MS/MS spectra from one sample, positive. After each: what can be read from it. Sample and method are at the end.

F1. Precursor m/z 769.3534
70.065: 482 <C4H8N+>
120.081: 433
171.150: 484 <C9H19N2O+>
195.114: 376
199.145: 905 <C10H19N2O2+>
217.135: 517 <C13H17N2O+>
230.115: 390
245.130: 827 <C14H17N2O2+>
279.172: 651
360.193: 637
376.225: 1598
398.170: 424
473.277: 3909
474.282: 923
626.298: 395
672.302: 955 <C34H43N5NaO8+ loss of C5H7NO>
673.304: 404
769.353: 10000 <precursor>
-> C39H50N6NaO9+; most likely C39H50N6O9 as [M+Na]+. No structure assigned. This scan alone may not settle the call. RT = 7.0 min

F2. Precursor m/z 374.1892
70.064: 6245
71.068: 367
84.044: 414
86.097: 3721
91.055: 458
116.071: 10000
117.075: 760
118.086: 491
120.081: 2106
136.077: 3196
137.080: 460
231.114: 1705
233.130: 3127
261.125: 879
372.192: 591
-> Low-mass fragments fit 136.077 C8H10NO+, 116.071 C5H10NO2+, 86.097 C5H12N+. Often a marker: 136.077 (tyrosine immonium), 86.097 (leucine or isoleucine immonium); isomers are possible. RT = 7.0 min

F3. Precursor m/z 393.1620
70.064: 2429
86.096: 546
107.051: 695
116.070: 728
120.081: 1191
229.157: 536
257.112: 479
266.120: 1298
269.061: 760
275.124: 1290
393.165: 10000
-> Low-mass fragments fit 116.070 C5H10NO2+, 86.096 C5H12N+. Often a marker: 86.096 (leucine or isoleucine immonium); isomers are possible. RT = 7.0 min

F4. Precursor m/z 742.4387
70.064: 6499
86.096: 2769 <C5H12N+>
110.072: 941 <C5H8N3+>
116.071: 1857 <C5H10NO2+>
120.081: 1080
127.087: 1394 <C6H11N2O+>
155.083: 2705 <C7H11N2O2+>
183.151: 4871
211.146: 4387 <C11H19N2O2+>
229.156: 1621 <C11H21N2O3+>
233.130: 10000 <C13H17N2O2+>
245.129: 1371 <C14H17N2O2+>
261.125: 2966 <C14H17N2O3+>
279.134: 1149
284.141: 1235 <C16H18N3O2+>
376.188: 6289 <C19H26N3O5+>
632.309: 3972
742.443: 7222 <precursor>
-> C39H60N5O9+; most likely C39H59N5O9 as [M+H]+. No structure assigned. RT = 7.0 min

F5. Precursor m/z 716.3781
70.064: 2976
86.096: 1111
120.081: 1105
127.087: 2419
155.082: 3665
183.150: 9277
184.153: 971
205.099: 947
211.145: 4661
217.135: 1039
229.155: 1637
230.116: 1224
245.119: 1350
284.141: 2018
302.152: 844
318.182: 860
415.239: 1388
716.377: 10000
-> Low-mass fragments fit 155.082 C7H11N2O2+, 86.096 C5H12N+. RT = 7.1 min

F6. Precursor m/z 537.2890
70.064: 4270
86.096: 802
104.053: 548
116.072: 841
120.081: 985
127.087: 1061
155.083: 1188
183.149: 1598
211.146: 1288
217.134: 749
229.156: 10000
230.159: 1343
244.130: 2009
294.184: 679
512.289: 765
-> Low-mass fragments fit 86.096 C5H12N+. RT = 7.1 min

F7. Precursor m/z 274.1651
85.065: 387
102.055: 1008 <C4H8NO2+>
111.986: 1272
112.040: 3616 <C5H6NO2+>
115.040: 951 <C5H7O3+>
116.050: 671 <C8H6N+>
127.112: 1378 <C8H15O+>
129.997: 814
130.050: 6338 <C5H8NO3+>
131.054: 438
132.065: 315
144.045: 10000 <C9H6NO+>
145.048: 841
148.062: 3801 <C5H10NO4+>
148.097: 760 <C6H14NO3+>
150.077: 2086 <C5H12NO4+>
255.024: 536
274.166: 3796 <precursor>
-> C13H24NO5+; most likely C13H23NO5 as [M+H]+. No structure assigned. RT = 7.2 min.
Structure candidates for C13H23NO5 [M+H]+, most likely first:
  Glu-C8:0, CCCCCCCC(=O)NC(CCC(=O)O)C(=O)O 0.27
  none of these 0.73

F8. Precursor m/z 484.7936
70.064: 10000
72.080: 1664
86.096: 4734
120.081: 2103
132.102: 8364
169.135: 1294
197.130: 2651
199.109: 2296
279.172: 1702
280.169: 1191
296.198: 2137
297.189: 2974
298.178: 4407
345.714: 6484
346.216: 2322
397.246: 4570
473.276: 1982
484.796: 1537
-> Low-mass fragments fit 169.135 C9H17N2O+, 132.102 C6H14NO2+, 86.096 C5H12N+. Often a marker: 86.096 (leucine or isoleucine immonium); isomers are possible. RT = 7.2 min

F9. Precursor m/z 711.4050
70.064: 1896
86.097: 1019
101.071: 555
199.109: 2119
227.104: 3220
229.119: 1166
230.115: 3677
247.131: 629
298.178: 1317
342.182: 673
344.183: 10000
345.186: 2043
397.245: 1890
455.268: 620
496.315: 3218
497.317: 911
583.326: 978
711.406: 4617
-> Low-mass fragments fit 101.071 C4H9N2O+, 86.097 C5H12N+. RT = 7.2 min

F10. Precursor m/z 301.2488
71.085: 192
81.070: 210
84.080: 7524 <C5H10N+>
85.084: 431
85.100: 272
95.085: 377 <C7H11+>
101.107: 127
129.103: 3042 <C6H13N2O+>
130.087: 2690 <C6H12NO2+>
131.091: 151
147.114: 1528 <C6H15N2O2+>
148.117: 116
155.144: 130
238.218: 316 <C15H28NO+ loss of CH5NO2>
265.228: 119
283.239: 396 <C16H31N2O2+ loss of H2O>
284.223: 264
301.250: 10000 <precursor>
-> Tentatively Lys-C10:0, CCCCCCCCCC(=O)NC(CCCCN)C(=O)O (C16H32N2O3, [M+H]+). RT = 7.2 min.
Structure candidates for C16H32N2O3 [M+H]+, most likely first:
  Lys-C10:0, CCCCCCCCCC(=O)NC(CCCCN)C(=O)O 0.66
  none of these 0.34

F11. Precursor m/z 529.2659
70.064: 1537
86.096: 200
120.081: 186
130.066: 1229 <C9H8N+>
158.060: 184
183.150: 235
227.119: 10000 <C14H15N2O+>
228.123: 1420
229.156: 2756 <C11H21N2O3+>
230.159: 304
255.114: 7803 <C15H15N2O2+>
256.117: 1256
283.109: 5747 <C16H15N2O3+>
284.112: 1069
380.161: 2262 <C21H22N3O4+>
381.163: 468
493.248: 244
511.257: 615 <C27H35N4O6+ loss of H2O>
-> C27H37N4O7+; most likely C27H36N4O7 as [M+H]+. No structure assigned. Another ion of the same compound would help confirm this. RT = 7.2 min

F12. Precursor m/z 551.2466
70.065: 2319 <C4H8N+>
72.080: 751
86.096: 565 <C5H12N+>
120.081: 883
138.053: 532 <C5H9NNaO2+>
197.131: 755
217.134: 566 <C13H17N2O+>
229.158: 649 <C14H22NaO+>
251.137: 1033
295.106: 796
305.091: 1615 <C16H14N2NaO3+>
323.101: 1179
341.112: 725
420.154: 1666 <C21H23N3NaO5+>
438.166: 2573
439.170: 685
533.237: 559 <C27H34N4NaO6+ loss of H2O>
551.248: 10000 <precursor>
-> C27H36N4NaO7+; most likely C27H36N4O7 as [M+Na]+. No structure assigned. This scan alone may not settle the call. RT = 7.2 min

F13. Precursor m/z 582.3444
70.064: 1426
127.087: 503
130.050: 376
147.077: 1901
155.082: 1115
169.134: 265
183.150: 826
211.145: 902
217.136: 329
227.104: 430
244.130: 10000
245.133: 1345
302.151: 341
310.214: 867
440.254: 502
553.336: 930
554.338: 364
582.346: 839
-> Low-mass fragments fit 155.082 C7H11N2O2+, 147.077 C5H11N2O3+, 127.087 C6H11N2O+. RT = 7.2 min

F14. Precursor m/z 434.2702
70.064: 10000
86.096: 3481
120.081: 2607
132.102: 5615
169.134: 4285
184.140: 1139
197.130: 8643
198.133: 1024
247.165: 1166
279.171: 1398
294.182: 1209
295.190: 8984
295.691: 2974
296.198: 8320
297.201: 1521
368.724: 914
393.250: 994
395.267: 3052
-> Low-mass fragments fit 169.134 C9H17N2O+, 132.102 C6H14NO2+, 86.096 C5H12N+. Often a marker: 86.096 (leucine or isoleucine immonium); isomers are possible. RT = 7.2 min

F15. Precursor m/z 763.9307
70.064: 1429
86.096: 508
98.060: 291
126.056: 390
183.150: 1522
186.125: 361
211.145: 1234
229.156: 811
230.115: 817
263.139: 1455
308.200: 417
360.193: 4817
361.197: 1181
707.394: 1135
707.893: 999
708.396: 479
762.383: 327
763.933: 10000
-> Low-mass fragments fit 126.056 C6H8NO2+, 86.096 C5H12N+. RT = 7.3 min

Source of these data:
Sample origin: Burkholderia
MS platform: impact
Time: 48 h
Medium: LB
Extract: solid-phase extraction
Strain: Burkholderia thailandensis E264
Study: Burkholderia trimethoprim LB
Keywords: Burkholderia, Trimethoprim
